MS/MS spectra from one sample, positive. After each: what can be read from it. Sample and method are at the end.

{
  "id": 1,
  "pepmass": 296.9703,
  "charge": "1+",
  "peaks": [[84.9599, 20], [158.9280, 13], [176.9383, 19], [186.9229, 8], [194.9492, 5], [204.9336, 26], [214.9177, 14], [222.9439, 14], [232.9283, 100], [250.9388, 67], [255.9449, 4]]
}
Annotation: Reads as inorganic or metal-containing ion. RT = 2.6 min

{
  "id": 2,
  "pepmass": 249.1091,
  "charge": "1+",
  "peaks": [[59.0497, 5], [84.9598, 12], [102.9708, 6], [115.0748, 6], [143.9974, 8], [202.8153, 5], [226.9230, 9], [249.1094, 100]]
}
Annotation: Ion formula probably C12H18NaO4+. Another ion of the same compound would help confirm this. RT = 2.6 min

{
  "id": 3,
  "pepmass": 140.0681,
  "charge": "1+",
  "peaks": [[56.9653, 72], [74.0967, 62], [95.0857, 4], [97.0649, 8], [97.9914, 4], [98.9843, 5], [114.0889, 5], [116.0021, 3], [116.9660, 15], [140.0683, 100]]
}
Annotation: Unassigned. RT = 2.6 min

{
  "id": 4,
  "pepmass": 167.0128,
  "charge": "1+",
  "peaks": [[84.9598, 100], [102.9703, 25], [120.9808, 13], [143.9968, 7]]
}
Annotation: Reads as inorganic or metal-containing ion. RT = 2.5 min

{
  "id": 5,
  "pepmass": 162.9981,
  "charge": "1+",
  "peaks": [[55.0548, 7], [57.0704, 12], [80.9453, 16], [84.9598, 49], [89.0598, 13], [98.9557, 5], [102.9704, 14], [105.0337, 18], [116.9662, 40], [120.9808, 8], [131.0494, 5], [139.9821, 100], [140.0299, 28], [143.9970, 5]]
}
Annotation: Reads as inorganic or metal-containing ion. RT = 2.6 min

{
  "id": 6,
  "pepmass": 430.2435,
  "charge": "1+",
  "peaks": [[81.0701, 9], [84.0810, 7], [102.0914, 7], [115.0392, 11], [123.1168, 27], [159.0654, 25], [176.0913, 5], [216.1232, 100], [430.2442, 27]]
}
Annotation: Likely COC(=O)CCC(=O)OCCN1C(C)(C)CC(OC(=O)CCC(=O)OC)CC1(C)C (C21H35NO8, [M+H]+). Class: Carboxylic acids and derivatives. RT = 2.6 min.
Candidates for C21H35NO8 [M+H]+, with the chance of each: COC(=O)CCC(=O)OCCN1C(C)(C)CC(OC(=O)CCC(=O)OC)CC1(C)C 0.78; none of these 0.22
Peaks: m/z 430.2442 C21H36NO8+ (precursor); m/z 216.1232 C10H18NO4+; m/z 176.0913 C7H14NO4+; m/z 159.0654 C7H11O4+; m/z 123.1168 C9H15+; m/z 115.0392 C5H7O3+; m/z 102.0914 C5H12NO+; m/z 84.0810 C5H10N+ tetrahydropyridinium (piperidine type); m/z 81.0701 C6H9+

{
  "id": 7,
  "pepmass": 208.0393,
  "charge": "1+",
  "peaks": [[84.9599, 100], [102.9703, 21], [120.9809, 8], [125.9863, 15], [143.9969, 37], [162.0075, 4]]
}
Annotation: Reads as calcium adduct ion (CaC7H10N3O2+). RT = 2.6 min

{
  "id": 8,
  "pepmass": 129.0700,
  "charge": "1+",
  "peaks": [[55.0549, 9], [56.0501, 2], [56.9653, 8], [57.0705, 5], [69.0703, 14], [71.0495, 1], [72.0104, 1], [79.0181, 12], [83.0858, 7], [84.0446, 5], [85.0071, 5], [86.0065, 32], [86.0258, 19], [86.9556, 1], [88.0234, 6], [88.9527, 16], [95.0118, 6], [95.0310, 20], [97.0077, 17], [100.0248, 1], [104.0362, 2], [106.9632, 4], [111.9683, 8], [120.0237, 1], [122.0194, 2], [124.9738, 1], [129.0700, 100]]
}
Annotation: Ion formula probably C10H9+. RT = 2.6 min

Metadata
Mass spectrometer: Q Exactive
Sample: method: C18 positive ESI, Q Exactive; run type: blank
Project: Amerindians UrbanizationGradient
